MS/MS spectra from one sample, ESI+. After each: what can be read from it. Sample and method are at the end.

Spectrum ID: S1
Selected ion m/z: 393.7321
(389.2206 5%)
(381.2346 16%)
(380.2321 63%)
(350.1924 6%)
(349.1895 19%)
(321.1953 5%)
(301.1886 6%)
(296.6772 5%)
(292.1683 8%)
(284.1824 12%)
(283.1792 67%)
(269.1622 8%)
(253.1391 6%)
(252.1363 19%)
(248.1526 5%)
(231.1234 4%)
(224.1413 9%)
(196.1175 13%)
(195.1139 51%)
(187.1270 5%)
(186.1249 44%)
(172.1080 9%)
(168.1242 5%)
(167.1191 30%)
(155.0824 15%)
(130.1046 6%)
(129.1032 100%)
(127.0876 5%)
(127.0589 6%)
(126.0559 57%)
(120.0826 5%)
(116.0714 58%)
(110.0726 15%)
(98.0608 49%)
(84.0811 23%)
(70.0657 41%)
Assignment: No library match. No confident formula. By mass alone: 116.0714 C5H10NO2+, 84.0811 C5H10N+, 70.0657 C4H8N+. RT 2.5 min.

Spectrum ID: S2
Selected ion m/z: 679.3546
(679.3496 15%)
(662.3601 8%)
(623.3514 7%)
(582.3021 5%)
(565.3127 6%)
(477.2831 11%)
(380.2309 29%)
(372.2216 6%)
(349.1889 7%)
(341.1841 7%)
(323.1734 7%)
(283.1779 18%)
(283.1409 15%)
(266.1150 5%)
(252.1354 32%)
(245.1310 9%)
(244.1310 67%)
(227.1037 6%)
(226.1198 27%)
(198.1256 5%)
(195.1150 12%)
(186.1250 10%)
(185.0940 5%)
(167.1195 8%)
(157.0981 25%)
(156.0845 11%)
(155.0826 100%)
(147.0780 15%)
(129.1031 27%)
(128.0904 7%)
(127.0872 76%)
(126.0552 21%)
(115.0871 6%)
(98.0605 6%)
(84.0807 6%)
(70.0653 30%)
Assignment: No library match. No confident formula. By mass alone: 167.1195 C9H15N2O+, 115.0871 C5H11N2O+, 84.0807 C5H10N+, 70.0653 C4H8N+. RT 2.6 min.

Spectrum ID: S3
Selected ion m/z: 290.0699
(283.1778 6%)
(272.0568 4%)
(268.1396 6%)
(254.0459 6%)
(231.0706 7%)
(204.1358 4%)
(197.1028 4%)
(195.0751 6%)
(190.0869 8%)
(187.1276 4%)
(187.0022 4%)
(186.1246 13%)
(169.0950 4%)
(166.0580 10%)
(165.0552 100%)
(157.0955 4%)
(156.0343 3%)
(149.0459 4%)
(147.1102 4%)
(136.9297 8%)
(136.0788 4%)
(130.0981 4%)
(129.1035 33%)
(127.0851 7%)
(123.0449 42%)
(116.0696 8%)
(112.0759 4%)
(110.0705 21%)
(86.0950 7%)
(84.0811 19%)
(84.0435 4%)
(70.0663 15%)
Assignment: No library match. No confident formula. By mass alone: 116.0696 C5H10NO2+, 86.0950 C5H12N+, 84.0811 C5H10N+, 70.0663 C4H8N+. RT 0.7 min.

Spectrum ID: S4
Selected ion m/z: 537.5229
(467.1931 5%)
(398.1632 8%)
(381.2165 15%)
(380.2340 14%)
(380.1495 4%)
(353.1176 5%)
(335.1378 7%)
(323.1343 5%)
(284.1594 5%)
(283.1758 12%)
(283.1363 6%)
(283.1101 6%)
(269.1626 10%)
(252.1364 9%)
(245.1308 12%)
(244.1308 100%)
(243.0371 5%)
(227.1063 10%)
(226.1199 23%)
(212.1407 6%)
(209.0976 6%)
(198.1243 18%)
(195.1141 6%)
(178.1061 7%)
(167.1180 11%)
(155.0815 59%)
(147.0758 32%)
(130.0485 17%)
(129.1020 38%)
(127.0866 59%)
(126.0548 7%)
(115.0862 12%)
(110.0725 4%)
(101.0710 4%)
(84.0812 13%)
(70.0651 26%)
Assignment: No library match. No confident formula. By mass alone: 147.0758 C5H11N2O3+, 115.0862 C5H11N2O+, 84.0812 C5H10N+, 70.0651 C4H8N+. RT 2.3 min.

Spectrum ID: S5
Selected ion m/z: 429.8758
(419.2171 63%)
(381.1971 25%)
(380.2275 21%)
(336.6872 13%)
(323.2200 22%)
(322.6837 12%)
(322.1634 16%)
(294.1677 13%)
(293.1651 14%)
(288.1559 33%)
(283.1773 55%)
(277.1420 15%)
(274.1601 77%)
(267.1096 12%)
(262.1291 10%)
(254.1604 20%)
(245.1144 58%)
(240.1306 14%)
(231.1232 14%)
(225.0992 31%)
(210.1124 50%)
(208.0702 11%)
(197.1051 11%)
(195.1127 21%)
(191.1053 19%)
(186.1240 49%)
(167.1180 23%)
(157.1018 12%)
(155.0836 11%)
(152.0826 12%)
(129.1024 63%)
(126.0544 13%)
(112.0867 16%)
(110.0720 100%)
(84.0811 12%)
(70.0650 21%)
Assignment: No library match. No confident formula. By mass alone: 157.1018 C12H13+, 84.0811 C5H10N+, 70.0650 C4H8N+. RT 2.3 min.

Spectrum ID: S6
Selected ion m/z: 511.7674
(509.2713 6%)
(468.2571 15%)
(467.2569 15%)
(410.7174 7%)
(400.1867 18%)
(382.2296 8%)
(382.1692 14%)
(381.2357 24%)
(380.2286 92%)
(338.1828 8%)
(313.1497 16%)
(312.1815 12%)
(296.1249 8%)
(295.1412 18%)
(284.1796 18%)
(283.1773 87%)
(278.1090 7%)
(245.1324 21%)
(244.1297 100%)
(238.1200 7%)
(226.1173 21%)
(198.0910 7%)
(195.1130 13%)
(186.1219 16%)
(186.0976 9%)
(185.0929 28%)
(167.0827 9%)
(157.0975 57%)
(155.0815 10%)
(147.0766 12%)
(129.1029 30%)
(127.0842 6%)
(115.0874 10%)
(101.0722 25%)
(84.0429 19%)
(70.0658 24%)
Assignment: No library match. No confident formula. By mass alone: 115.0874 C5H11N2O+, 101.0722 C4H9N2O+, 70.0658 C4H8N+. RT 2.1 min.

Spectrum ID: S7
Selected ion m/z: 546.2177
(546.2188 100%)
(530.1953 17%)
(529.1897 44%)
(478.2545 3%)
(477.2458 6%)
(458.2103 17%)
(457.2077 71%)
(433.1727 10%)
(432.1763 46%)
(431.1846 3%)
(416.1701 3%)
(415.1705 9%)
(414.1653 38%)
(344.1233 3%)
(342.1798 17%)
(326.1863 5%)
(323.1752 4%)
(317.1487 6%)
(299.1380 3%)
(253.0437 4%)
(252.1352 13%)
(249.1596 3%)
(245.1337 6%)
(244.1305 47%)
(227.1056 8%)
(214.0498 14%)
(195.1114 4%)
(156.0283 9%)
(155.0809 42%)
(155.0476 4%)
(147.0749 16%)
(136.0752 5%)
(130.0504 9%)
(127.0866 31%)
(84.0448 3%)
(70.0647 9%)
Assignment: C23H33N5NaO9+; most likely C23H33N5O9 as [M+Na]+. No structure assigned. A better scan would help confirm this. Confidence 0.91. RT 1.3 min.
Structure candidates for C23H33N5O9 [M+Na]+, most likely first: CC(C)CC(N)C(=O)NC(Cc1ccc(O)cc1)C(=O)NC(CC(=O)O)C(=O)NC(CC(N)=O)C(=O)O (in silico): 8%; CCC(C)C(N)C(=O)NC(Cc1ccc(O)cc1)C(=O)NC(CC(=O)O)C(=O)NC(CC(N)=O)C(=O)O (in silico): 7%; something else: 85%
Peaks: m/z 70.0647 C4H8N+; m/z 84.0448 C4H6NO+; m/z 127.0866 C6H11N2O+; m/z 130.0504 C5H8NO3+; m/z 136.0752 C8H10NO+; m/z 155.0476 C9H8NaO+; m/z 155.0809 C7H11N2O2+; m/z 431.1846 C22H27N2O7+ (CH6N3NaO2 lost); m/z 529.1897 C23H30N4NaO9+ (NH3 lost); m/z 546.2188 precursor

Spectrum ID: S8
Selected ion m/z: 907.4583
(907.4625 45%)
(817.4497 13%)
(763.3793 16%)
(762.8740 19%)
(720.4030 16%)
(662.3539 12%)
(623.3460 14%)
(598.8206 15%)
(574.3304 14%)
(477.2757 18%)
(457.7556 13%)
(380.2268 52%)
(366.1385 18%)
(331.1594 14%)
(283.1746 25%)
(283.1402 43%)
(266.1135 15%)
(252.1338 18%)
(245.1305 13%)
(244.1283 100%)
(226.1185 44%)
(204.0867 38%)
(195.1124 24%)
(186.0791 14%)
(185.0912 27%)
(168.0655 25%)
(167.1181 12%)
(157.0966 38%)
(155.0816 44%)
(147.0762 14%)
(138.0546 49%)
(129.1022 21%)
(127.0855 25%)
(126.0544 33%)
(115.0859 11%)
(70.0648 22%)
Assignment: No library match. No confident formula. By mass alone: 115.0859 C5H11N2O+, 70.0648 C4H8N+. RT 2.8 min.

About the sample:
Sample origin: Homo sapiens
Mass spectrometer: maXis
Method: Vials
Material: saliva
Time: time point 3
Extract: methanol
Dataset: SEED - Saliva Metabolomics
Accession: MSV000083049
